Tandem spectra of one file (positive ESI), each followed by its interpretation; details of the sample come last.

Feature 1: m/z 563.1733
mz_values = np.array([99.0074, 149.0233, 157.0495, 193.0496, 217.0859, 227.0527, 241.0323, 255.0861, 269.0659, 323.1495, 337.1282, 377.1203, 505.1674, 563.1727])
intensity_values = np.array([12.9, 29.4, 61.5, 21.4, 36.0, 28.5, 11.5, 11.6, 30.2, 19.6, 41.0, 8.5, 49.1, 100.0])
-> C25H32NaO13+; most likely C25H32O13 as [M+Na]+. No structure assigned. tR 12.9 min.

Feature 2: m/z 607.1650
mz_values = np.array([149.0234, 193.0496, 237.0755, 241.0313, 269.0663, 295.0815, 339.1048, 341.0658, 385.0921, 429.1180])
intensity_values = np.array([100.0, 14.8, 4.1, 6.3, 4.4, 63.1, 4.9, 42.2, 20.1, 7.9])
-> Ion formula probably C28H31O15+. tR 12.6 min.

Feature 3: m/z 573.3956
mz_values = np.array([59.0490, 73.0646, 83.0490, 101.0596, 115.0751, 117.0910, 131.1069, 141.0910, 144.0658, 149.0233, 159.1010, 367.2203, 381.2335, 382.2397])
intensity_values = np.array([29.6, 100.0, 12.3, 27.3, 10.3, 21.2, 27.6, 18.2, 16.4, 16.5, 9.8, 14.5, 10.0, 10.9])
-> By mass alone: 144.0658 C6H10NO3+, 141.0910 C8H13O2+, 131.1069 C7H15O2+, 117.0910 C6H13O2+, 101.0596 C5H9O2+, 83.0490 C5H7O+, 73.0646 C4H9O+, 59.0490 C3H7O+. tR 13.8 min.

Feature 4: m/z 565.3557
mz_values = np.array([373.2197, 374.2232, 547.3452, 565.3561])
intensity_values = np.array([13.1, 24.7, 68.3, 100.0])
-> Mass differences fit H2O to 547.3452. tR 12.1 min.

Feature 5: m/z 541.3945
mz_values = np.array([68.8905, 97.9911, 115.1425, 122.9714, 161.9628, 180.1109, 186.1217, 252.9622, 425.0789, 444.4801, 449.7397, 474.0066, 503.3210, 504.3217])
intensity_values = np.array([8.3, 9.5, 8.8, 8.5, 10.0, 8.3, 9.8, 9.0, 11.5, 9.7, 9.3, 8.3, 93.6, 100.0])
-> The ion is C27H57O10+. A better scan would help confirm this. tR 14.4 min.

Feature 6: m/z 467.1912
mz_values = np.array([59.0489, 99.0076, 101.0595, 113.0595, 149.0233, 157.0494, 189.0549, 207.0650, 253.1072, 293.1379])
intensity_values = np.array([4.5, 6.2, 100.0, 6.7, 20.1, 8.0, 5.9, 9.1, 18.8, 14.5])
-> Ranked ion formulas (unconfirmed): C23H31O10+, score 0.89. By mass alone: 157.0494 C7H9O4+, 113.0595 C6H9O2+, 101.0595 C5H9O2+, 99.0076 C4H3O3+. tR 14.6 min.

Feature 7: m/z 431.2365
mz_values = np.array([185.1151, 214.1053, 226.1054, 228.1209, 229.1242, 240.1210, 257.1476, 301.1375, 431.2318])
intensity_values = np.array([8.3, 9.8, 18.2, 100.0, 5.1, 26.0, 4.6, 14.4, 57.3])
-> Not annotated. tR 12.9 min.

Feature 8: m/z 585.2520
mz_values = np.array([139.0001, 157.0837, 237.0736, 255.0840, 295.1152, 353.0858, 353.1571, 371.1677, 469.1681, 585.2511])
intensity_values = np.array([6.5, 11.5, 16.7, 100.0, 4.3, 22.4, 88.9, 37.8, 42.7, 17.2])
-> Ion formula probably C26H42NaO13+. This ion alone may not settle the call. tR 13.0 min.

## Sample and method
Source given for the study: environmental samples
Acquired on: Q Exactive
Preparation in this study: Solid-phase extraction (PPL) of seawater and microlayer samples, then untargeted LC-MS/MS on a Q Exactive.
This injection: setting: seaspray mesocosm; extract: solid-phase extraction (PPL); material: filter
Title: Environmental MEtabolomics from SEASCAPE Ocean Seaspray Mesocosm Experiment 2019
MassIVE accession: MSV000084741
